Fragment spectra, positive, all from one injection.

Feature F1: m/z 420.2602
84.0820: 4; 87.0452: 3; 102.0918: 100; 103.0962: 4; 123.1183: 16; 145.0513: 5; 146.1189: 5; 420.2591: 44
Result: By mass alone: 145.0513 C7H5N4+, 102.0918 C5H12NO+. Tentative formulas, best first: C20H38NO8+, score 0.12. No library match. It comes off at 112 s.

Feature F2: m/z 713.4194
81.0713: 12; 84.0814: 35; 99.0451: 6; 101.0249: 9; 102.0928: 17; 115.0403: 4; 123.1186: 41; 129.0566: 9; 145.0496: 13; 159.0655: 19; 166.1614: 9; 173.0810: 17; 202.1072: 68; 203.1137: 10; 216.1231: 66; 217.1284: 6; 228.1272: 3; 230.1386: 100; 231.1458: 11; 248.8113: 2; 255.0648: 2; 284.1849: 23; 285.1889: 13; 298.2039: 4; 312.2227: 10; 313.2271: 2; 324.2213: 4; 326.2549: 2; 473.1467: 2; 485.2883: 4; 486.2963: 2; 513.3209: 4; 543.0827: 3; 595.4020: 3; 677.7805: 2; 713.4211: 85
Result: By mass alone: 99.0451 C5H7O2+, 84.0814 C5H10N+. Commonly read as 84.0814 (lysine or pipecolate immonium), though other structures fit. Formula: undetermined. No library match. It comes off at 158 s.

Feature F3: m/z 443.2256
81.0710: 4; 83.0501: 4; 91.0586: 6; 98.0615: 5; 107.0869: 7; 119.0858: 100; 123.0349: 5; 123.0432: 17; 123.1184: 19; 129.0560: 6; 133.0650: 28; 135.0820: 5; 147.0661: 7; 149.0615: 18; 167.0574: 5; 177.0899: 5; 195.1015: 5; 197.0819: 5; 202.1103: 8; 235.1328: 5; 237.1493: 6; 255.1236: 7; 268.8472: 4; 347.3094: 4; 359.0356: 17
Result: Ion formula probably C20H36NaO9+. This ion alone may not settle the call. Estimated probability 0.61. It comes off at 241 s.
Fragment ions: 255.1236 C13H19O5+; 237.1493 C14H21O3+; 235.1328 C14H19O3+; 197.0819 C10H13O4+; 195.1015 C11H15O3+; 177.0899 C9H14NaO2+; 147.0661 C6H11O4+; 133.0650 C9H9O+; 119.0858 C9H11+

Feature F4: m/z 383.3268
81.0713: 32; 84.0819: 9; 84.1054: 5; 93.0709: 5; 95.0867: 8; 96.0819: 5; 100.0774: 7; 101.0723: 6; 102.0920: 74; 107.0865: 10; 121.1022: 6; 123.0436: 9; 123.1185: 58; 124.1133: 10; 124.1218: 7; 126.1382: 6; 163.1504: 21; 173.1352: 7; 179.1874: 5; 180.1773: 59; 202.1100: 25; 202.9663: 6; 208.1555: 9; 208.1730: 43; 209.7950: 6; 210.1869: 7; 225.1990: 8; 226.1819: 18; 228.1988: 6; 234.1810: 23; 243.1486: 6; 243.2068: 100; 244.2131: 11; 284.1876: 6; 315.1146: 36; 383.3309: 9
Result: Ion formula probably C22H43N2O3+. It comes off at 259 s.

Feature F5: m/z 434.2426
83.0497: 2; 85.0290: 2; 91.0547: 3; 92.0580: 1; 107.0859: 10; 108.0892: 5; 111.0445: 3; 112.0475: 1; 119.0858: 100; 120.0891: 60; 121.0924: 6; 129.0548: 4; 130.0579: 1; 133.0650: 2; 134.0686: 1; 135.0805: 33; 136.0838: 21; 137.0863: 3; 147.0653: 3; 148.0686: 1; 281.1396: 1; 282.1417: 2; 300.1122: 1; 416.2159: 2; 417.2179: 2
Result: By mass alone: 119.0858 C9H11+, 107.0859 C8H11+. Tentative formulas, best first: C26H32N3O3+, score 0.26; C19H37N3O6P+, score 0.09. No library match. It comes off at 294 s.

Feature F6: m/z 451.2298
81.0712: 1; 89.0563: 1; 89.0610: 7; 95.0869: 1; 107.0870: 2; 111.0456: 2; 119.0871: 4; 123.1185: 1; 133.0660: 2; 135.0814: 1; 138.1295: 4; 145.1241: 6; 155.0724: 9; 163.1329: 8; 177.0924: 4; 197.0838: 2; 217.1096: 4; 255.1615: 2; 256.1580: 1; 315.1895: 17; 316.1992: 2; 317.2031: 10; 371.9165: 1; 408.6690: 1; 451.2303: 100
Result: The ion is C22H36NaO8+. This ion alone may not settle the call. It comes off at 315 s.

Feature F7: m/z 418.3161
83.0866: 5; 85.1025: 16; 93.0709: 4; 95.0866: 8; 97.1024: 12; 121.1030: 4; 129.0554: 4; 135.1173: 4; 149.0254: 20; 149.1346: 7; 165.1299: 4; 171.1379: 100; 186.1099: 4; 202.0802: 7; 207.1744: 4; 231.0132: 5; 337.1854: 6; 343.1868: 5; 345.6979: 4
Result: By mass alone: 95.0866 C7H11+. Tentative formulas, best first: C22H44NO6+, score 0.24. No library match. It comes off at 356 s.

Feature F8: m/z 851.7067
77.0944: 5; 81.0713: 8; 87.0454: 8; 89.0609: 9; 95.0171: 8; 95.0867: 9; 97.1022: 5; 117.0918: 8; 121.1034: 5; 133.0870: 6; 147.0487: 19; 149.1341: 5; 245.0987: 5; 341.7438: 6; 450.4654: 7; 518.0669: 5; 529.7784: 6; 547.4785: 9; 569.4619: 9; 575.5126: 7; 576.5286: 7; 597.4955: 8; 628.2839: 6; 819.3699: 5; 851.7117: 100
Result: The ion is C53H96NaO6+. A better scan would help confirm this. It comes off at 404 s.

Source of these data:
Listed for the study as a whole: Homo sapiens, environmental samples
MS platform: Orbitrap (Q-Exactive)
Preparation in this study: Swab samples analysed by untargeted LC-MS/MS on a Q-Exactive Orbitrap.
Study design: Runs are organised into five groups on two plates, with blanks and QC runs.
Sample metadata: material: swab
